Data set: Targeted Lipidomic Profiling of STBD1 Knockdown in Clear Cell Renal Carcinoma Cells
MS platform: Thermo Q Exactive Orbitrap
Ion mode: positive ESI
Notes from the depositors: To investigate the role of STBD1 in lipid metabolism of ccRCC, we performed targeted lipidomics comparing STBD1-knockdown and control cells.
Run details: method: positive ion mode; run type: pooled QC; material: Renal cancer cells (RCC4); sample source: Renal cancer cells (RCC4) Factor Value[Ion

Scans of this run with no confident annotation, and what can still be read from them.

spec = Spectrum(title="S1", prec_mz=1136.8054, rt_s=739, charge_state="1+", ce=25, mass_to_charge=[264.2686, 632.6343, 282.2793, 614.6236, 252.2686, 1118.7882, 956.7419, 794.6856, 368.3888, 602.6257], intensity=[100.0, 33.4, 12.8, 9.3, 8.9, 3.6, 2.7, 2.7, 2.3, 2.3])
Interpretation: Composition C60H114NO18+; not identified further.

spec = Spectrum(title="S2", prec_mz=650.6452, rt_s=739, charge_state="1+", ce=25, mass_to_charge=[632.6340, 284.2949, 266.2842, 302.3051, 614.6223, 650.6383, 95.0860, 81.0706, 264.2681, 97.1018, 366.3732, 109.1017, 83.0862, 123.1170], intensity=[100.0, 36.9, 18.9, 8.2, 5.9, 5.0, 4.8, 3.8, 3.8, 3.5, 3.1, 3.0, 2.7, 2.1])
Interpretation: Composition C42H84NO3+; not identified further.

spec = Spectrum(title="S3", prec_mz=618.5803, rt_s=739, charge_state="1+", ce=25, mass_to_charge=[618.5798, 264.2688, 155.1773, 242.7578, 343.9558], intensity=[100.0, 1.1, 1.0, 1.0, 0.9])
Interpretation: Composition C38H77NNaO3+; not identified further. This ion alone may not settle the call.

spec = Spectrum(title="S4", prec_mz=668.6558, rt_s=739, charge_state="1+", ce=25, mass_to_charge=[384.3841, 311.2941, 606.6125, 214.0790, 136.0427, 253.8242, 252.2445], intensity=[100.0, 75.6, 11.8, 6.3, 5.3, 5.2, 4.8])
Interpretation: Best ion formula, uncertain: C42H86NO4+. This ion alone may not settle the call.
Annotated peaks: 384.3841 = C24H50NO2+

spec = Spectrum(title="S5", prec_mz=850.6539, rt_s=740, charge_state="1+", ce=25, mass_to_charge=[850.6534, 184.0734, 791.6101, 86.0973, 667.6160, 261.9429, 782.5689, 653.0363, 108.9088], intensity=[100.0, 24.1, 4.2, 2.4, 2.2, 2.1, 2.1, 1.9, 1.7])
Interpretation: Best ion formula, uncertain: C46H93NO10P+. This scan alone may not settle the call.
Candidates, with the chance of each: CCCCCCCCCCCCCCCCCC(=O)OCC(COP(=O)(O)OCCNCCOCCOC)OC(=O)CCCCCCCCCCCCCCCCC as [M+H]+, p=0.19; CCCCCCCCCCCCCCCCCC(=O)OCC(COP(=O)(O)OCC(O)COC[N+](C)(C)C)OC(=O)CCCCCCCCCCCCCCCCC as [M]+, p=0.05; something else, p=0.76
Annotated peaks: 86.0973 = C5H12N+; 184.0734 = C5H15NO4P+; 667.6160 = C42H84O3P+; 850.6534 = C46H93NO10P+ precursor

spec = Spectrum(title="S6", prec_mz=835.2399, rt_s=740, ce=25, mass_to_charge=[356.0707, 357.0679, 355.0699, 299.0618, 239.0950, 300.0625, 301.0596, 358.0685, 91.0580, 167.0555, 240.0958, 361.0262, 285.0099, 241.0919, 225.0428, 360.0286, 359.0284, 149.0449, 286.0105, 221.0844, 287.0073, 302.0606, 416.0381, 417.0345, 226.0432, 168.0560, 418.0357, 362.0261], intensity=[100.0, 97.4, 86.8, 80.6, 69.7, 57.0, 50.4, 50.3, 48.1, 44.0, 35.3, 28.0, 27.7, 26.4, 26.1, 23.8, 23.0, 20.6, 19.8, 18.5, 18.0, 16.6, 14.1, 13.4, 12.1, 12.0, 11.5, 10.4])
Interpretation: Low-mass fragments fit 149.0449 C5H9O5+. The spectrum may be mixed.

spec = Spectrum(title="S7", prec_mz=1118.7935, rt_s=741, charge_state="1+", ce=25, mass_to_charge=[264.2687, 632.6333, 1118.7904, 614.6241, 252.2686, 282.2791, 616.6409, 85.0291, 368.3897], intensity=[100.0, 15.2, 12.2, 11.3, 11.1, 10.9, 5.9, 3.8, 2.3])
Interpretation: Composition C60H112NO17+; not identified further.

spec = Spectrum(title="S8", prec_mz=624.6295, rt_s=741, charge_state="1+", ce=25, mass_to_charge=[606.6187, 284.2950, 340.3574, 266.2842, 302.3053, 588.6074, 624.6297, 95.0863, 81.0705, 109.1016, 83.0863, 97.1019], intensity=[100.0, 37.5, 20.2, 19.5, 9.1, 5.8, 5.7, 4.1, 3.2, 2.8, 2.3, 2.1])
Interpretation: Composition C40H82NO3+; not identified further.

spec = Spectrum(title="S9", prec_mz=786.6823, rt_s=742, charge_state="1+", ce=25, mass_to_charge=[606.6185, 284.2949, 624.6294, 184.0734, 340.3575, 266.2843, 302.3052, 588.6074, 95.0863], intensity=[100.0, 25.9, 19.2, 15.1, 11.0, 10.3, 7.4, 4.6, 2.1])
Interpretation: Composition C46H92NO8+; not identified further.

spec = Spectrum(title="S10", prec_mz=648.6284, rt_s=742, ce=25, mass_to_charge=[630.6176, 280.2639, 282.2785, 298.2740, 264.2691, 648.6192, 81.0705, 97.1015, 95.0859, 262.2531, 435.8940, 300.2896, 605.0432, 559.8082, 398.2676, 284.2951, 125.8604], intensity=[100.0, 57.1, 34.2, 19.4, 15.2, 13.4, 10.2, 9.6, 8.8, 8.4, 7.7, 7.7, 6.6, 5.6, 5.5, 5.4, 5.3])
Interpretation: Composition C42H82NO3+; not identified further.

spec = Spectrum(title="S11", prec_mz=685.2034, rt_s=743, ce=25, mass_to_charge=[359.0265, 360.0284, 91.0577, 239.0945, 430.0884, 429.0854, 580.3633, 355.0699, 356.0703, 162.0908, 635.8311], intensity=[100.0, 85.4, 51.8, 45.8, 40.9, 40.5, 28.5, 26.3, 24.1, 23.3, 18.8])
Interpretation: Reads as siloxane background ion. This scan alone may not settle the call.

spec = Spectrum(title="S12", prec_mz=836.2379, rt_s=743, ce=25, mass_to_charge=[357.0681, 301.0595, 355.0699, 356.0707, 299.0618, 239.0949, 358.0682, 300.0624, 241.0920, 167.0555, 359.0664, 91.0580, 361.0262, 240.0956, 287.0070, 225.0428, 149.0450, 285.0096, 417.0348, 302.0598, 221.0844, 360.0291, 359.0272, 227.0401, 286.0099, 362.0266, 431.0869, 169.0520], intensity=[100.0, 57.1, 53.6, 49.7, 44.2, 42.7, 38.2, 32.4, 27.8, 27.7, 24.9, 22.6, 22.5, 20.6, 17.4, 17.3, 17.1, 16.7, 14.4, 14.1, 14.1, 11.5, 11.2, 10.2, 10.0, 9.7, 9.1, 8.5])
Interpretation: Low-mass fragments fit 169.0520 C9H5N4+, 149.0450 C5H9O5+.

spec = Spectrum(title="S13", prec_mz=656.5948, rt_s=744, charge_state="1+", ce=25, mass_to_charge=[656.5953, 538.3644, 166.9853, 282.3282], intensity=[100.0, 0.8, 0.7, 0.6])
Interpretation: Composition C41H79NNaO3+; not identified further. This ion alone may not settle the call.

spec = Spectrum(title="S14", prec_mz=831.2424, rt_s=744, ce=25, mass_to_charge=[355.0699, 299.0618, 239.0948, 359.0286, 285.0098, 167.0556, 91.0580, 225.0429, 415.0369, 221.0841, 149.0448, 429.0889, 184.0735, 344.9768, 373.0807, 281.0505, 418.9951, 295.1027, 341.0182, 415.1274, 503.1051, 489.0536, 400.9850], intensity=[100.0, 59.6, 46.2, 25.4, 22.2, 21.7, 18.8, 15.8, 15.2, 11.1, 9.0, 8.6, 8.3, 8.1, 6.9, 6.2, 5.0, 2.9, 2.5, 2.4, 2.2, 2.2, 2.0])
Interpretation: Reads as siloxane background ion.

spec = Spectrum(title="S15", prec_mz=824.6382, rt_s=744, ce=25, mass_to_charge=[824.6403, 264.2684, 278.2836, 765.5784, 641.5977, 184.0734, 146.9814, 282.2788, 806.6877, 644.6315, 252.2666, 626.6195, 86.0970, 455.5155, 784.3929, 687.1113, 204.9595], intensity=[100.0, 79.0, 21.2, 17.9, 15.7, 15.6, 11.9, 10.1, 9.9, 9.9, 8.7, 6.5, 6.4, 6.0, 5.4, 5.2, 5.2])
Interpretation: Composition C46H91KNO8+; not identified further. This ion alone may not settle the call.

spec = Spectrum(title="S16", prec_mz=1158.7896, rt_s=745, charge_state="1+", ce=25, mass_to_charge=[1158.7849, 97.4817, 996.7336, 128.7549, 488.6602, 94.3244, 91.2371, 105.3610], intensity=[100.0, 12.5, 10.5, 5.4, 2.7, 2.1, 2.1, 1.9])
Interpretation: Best ion formula, uncertain: C60H113NNaO18+. This scan alone may not settle the call.

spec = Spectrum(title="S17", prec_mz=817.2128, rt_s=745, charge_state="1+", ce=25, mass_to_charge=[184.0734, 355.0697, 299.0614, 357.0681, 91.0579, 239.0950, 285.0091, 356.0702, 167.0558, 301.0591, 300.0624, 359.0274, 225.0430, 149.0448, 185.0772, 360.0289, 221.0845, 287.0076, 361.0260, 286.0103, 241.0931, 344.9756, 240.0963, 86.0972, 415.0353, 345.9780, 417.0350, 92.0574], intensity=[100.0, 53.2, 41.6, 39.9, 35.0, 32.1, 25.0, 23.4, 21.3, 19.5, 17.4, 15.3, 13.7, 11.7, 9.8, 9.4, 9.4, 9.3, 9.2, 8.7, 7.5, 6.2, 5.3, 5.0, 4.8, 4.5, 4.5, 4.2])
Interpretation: Reads as siloxane background ion.

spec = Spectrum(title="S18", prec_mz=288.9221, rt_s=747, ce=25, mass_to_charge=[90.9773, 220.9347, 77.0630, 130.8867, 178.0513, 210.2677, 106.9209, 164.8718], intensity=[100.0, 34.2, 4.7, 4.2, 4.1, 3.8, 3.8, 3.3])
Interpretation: Reads as inorganic or metal-containing ion.

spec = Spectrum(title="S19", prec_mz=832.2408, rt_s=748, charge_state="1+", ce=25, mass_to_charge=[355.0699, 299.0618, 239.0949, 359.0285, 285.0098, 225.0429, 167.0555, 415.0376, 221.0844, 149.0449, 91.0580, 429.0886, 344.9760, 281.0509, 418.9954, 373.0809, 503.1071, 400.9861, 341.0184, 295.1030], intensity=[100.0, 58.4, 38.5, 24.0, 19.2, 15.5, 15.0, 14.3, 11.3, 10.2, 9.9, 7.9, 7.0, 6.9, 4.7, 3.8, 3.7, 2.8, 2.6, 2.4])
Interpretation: Reads as siloxane background ion.
